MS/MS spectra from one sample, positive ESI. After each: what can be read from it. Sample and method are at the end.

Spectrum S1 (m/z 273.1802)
(273.1806,100) (C13H25N2O4+ (precursor)) | (255.1698,17) (C13H23N2O3+) | (255.1422,1) | (255.1128,9) | (246.0510,1) | (237.1593,7) (C13H21N2O2+) | (219.1496,11) (C13H19N2O+) | (211.1316,7) | (210.1480,6) (C12H20NO2+) | (209.1074,4) | (202.0606,3) | (200.1633,2) | (196.0587,7) | (194.1175,2) (C11H16NO2+) | (194.0634,8) | (193.1227,4) (C12H17O2+) | (192.1381,2) (C12H18NO+) | (184.1331,2) (C10H18NO2+) | (182.1540,4) (C11H20NO+) | (156.0814,1) (C11H10N+) | (97.1011,1) (C7H13+) | (95.0603,1) (C5H7N2+) | (91.9115,1) | (84.0808,2) (C5H10N+) | (81.0701,1) (C6H9+) | (81.0446,1) (C4H5N2+) | (81.0335,2) (C5H5O+) | (70.0655,1) (C4H8N+)
Interpretation: Best ion formula, uncertain: C13H25N2O4+. RT 2.4 min.

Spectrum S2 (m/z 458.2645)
(458.2648,59) (C25H36N3O5+ (precursor)) | (442.2468,3) | (441.2398,39) (C25H33N2O5+) | (387.1916,24) (C21H27N2O5+) | (371.1706,6) | (370.1649,100) (C21H24NO5+) | (352.1542,3) | (324.1596,12) (C20H22NO3+) | (313.2253,3) | (295.7122,3) | (295.0957,22) | (267.1002,11) (C15H13N3O2+•) | (215.0637,3) | (129.1021,5) (C6H13N2O+) | (116.0711,3) | (112.1120,5) (C7H14N+) | (108.0747,2) | (86.0966,5) (C5H12N+) | (84.0807,11) (C5H10N+) | (72.0811,84) (C4H10N+) | (70.0655,6) (C4H8N+)
Interpretation: The ion is C25H36N3O5+. Likely class: Phenols. A better scan would help confirm this. RT 2.5 min.

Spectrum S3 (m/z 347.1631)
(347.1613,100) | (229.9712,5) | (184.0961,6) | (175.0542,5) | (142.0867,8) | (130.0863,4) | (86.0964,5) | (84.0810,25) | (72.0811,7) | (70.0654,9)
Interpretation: Candidate ion formulas, none certain: C15H27N2O5S+ 0.34. Fragments with one fitting formula: 142.0867 C7H12NO2+, 130.0863 C6H12NO2+, 86.0964 C5H12N+, 84.0810 C5H10N+, 72.0811 C4H10N+, 70.0654 C4H8N+. Possible markers: 86.0964 (leucine or isoleucine immonium), 84.0810 (lysine or pipecolate immonium), 70.0654 (proline immonium). RT 2.5 min.

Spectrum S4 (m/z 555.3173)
(555.3177,16) (C30H43N4O6+ (precursor)) | (537.3107,11) | (421.2114,6) (C25H29N2O4+) | (225.0910,5) (C15H13O2+) | (180.9859,1) | (171.1494,12) (C9H19N2O+) | (155.1178,16) (C8H15N2O+) | (115.9011,1) | (113.0716,1) | (100.0757,100) (C5H10NO+) | (99.0914,4) (C5H11N2+) | (84.0811,2) | (80.8936,1) | (72.0811,2) | (72.0446,2) | (70.0654,2)
Interpretation: C30H43N4O6+; most likely C30H42N4O6 as [M+H]+. No structure assigned. A better scan would help confirm this. RT 2.5 min.

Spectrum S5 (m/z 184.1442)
(184.1445,100) (C9H18N3O+ (precursor)) | (166.0859,2) | (156.1497,12) (C8H18N3+) | (156.0806,1) | (150.9890,1) | (138.0915,3) (C8H12NO+) | (138.0553,1) | (124.0757,10) (C7H10NO+) | (114.1277,64) (C7H16N+) | (110.0600,2) | (100.1121,15) (C6H14N+) | (87.8917,1) | (86.0965,4) (C5H12N+) | (83.0856,5) (C6H11+) | (76.0735,1) | (72.0810,1) | (57.0606,1) | (55.0545,1)
Interpretation: C9H18N3O+; most likely C9H17N3O as [M+H]+. No structure assigned. Likely class: Carboxylic acids and derivatives. RT 2.5 min.
Structure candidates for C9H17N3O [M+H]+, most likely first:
CCCCCC1C(=O)N=C(N)N1C (in silico) (0.16)
something else (0.84)

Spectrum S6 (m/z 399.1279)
(399.1255,100) (C17H20N4NaO6+ (precursor)) | (382.1070,3) | (381.1457,3) | (356.1224,3) (C16H19N3NaO5+) | (329.9271,3) | (307.0462,3) | (304.8017,2) | (284.1958,4) | (279.0844,8) | (268.1657,2) | (266.1866,3) | (194.0823,3) (C11H11N2Na+•) | (171.1129,3) (C8H15N2O2+) | (166.0859,10) (C9H12NO2+) | (157.0610,13) (C6H9N2O3+) | (148.0757,3) (C9H10NO+) | (129.1021,9) (C6H13N2O+) | (116.0706,9) (C5H10NO2+) | (110.0707,3) (C5H8N3+) | (91.9097,3) | (86.0966,13) (C5H12N+) | (84.0808,17) (C5H10N+) | (82.9231,2) | (72.0811,4) (C4H10N+) | (70.0655,10) (C4H8N+)
Interpretation: [M+Na]+ of C17H20N4O6; best candidate, uncertain: Riboflavin, Cc1cc2nc3c(=O)[nH]c(=O)nc-3n(CC(O)C(O)C(O)CO)c2cc1C. RT 2.5 min.
Structure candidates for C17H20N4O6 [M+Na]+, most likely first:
Riboflavin, Cc1cc2nc3c(=O)[nH]c(=O)nc-3n(CC(O)C(O)C(O)CO)c2cc1C (0.67)
something else (0.33)

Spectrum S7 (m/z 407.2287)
(407.2303,100) (C20H31N4O5+ (precursor)) | (389.2474,5) | (361.2232,55) (C19H29N4O3+) | (346.2104,4) | (343.2145,5) | (328.2021,4) (C19H26N3O2+) | (196.0600,3) (C9H10NO4+) | (194.1239,4) | (157.0839,3) | (130.0860,3) (C6H12NO2+) | (129.1021,44) (C6H13N2O+) | (97.8755,3) | (95.0038,3) | (86.0963,11) (C5H12N+) | (84.0809,48) (C5H10N+) | (72.0812,3) (C4H10N+) | (70.0653,11) (C4H8N+)
Interpretation: Best ion formula, uncertain: C20H31N4O5+. A better scan would help confirm this. RT 2.5 min.

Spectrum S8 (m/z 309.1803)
(309.1804,100) (C16H25N2O4+ (precursor)) | (304.1017,1) | (264.1590,2) (C15H22NO3+) | (226.1110,1) | (209.1285,17) (C11H17N2O2+) | (180.1010,1) (C10H14NO2+) | (147.0916,2) (C9H11N2+) | (134.0600,2) (C8H8NO+) | (130.0862,3) (C6H12NO2+) | (126.0557,2) (C6H8NO2+) | (109.0756,1) (C6H9N2+) | (101.0597,5) (C5H9O2+) | (86.0966,2) (C5H12N+) | (84.0809,14) (C5H10N+) | (83.0490,1) (C5H7O+) | (72.0810,1) (C4H10N+) | (70.0655,2) (C4H8N+) | (55.0547,5) (C4H7+)
Interpretation: Best ion formula, uncertain: C16H25N2O4+. A better scan would help confirm this. RT 2.5 min.

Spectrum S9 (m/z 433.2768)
(433.2790,34) (C18H37N6O6+ (precursor)) | (416.1676,4) | (299.0901,4) | (129.1020,4) | (123.0439,8) (C7H7O2+) | (122.8328,3) | (120.0815,4) | (89.1073,33) (C4H13N2+) | (86.0965,12) (C5H12N+) | (84.0809,14) (C5H10N+) | (72.0811,100) (C4H10N+) | (70.0653,7) (C4H8N+)
Interpretation: C18H37N6O6+; most likely C18H33N5O6 as [M+NH4]+. No structure assigned. Another ion of the same compound would help confirm this. RT 2.5 min.

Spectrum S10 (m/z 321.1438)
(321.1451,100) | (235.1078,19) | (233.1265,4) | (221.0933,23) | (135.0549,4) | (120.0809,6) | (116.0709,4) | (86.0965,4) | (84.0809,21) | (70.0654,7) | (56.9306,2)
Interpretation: Fragments with one fitting formula: 120.0809 C8H10N+, 116.0709 C5H10NO2+, 86.0965 C5H12N+, 84.0809 C5H10N+, 70.0654 C4H8N+. Possible markers: 120.0809 (phenylalanine immonium), 86.0965 (leucine or isoleucine immonium), 84.0809 (lysine or pipecolate immonium). RT 2.5 min.

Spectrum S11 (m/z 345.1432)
(345.1427,100) (C16H22N2NaO5+ (precursor)) | (328.1173,3) | (327.0897,6) | (225.1242,7) | (207.0494,6) (C8H10NNaO4+•) | (206.1676,3) | (204.2278,4) | (204.0636,32) (C9H11NNaO3+) | (193.0487,3) (C10H9O4+) | (185.0922,5) (C8H13N2O3+) | (130.9459,3) | (116.0707,6) (C5H10NO2+) | (86.0966,14) (C5H12N+) | (84.0809,18) (C5H10N+) | (84.0443,3) (C4H6NO+) | (72.9231,3) | (72.0811,8) (C4H10N+) | (70.0654,18) (C4H8N+)
Interpretation: Best ion formula, uncertain: C16H22N2NaO5+. A better scan would help confirm this. RT 2.5 min.

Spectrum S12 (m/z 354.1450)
(354.1435,19) (C19H20N3O4+ (precursor)) | (310.1541,29) (C18H20N3O2+) | (293.1265,25) | (292.1444,29) (C18H18N3O+) | (281.1280,62) (C17H17N2O2+) | (280.1190,4) | (275.1178,43) (C18H15N2O+) | (267.1115,21) | (263.1168,6) | (249.1022,22) (C16H13N2O+) | (239.1360,4) | (225.0871,63) (C10H13N2O4+) | (207.0764,19) (C10H11N2O3+) | (196.1446,5) | (181.0970,16) (C9H13N2O2+) | (169.0765,5) (C11H9N2+) | (163.0867,56) (C9H11N2O+) | (159.0919,21) (C10H11N2+) | (154.0844,4) | (152.0706,90) (C8H10NO2+) | (150.0549,100) (C8H8NO2+) | (136.0756,6) (C8H10NO+) | (134.0602,13) (C8H8NO+) | (130.0650,72) (C9H8N+) | (98.0965,12) (C6H12N+) | (86.0965,5) (C5H12N+) | (84.0808,14) (C5H10N+) | (70.0654,6) (C4H8N+)
Interpretation: C19H20N3O4+; most likely C19H19N3O4 as [M+H]+. No structure assigned. RT 2.5 min.
Structure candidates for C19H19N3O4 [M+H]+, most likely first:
Cc1ncc(CO)c(C2NC(C(=O)O)Cc3c2[nH]c2ccccc32)c1O (0.46)
Cc1ncc(CO)c(C=NC(Cc2c[nH]c3ccccc23)C(=O)O)c1O (0.09)
O=C(O)C1=CC(=CC=NC(Cc2c[nH]c3ccccc23)C(=O)O)CCN1 (0.03)
something else (0.42)

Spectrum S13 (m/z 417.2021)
(288.0810,34) | (163.0386,56) (C9H7O3+) | (149.0601,28) (C9H9O2+) | (139.0842,98) | (93.9836,14) | (86.0966,100) (C5H12N+) | (84.0809,90) (C5H10N+) | (77.9672,11) | (72.0811,27) (C4H10N+) | (70.0654,65) (C4H8N+) | (60.0263,14) | (51.9093,10)
Interpretation: C22H29N2O6+; most likely C22H28N2O6 as [M+H]+. No structure assigned. A better scan would help confirm this. RT 2.6 min.
Structure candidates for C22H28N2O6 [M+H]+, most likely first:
O=C(CCc1ccc(O)c(O)c1)NCCCCNC(=O)CCc1ccc(O)c(O)c1 (in silico) (0.18)
O=C(CCc1ccc(O)cc1O)NCCCCNC(=O)CCc1ccc(O)cc1O (0.04)
something else (0.78)

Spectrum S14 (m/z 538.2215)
(458.2647,71) (C25H36N3O5+) | (294.2170,22) (C16H28N3O2+) | (277.1912,21) (C16H25N2O2+) | (222.1128,29) (C12H16NO3+) | (206.1173,100) (C12H16NO2+) | (165.0563,5) | (84.0806,6) (C5H10N+) | (72.0810,68) (C4H10N+) | (70.0653,6) (C4H8N+)
Interpretation: C25H36N3O8S+; most likely C25H35N3O8S as [M+H]+. No structure assigned. RT 2.6 min.

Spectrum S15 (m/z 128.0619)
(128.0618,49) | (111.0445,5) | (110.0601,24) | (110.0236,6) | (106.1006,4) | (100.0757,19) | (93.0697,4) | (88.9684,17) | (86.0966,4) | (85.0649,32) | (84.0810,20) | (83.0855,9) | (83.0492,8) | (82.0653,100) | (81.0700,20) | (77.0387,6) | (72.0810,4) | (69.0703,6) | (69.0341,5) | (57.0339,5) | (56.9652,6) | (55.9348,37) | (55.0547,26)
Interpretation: Reads as inorganic or metal-containing ion. A better scan would help confirm this. RT 2.6 min.

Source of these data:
Species: Mus musculus
Acquired on: Q Exactive
Latitude and longitude as deposited: 40.10 N, 107.25 W
Setting: chronic disruption of rhythms
Social defeat: SHC
Material: feces
Treatment: vehicle (borate-buffered saline)
Strain: C57BL/6N
Time: day -1
Method: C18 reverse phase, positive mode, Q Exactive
Project: ONR Primary - Stool
Keywords: GNPS, stool, sleep, metabolomics
Accession: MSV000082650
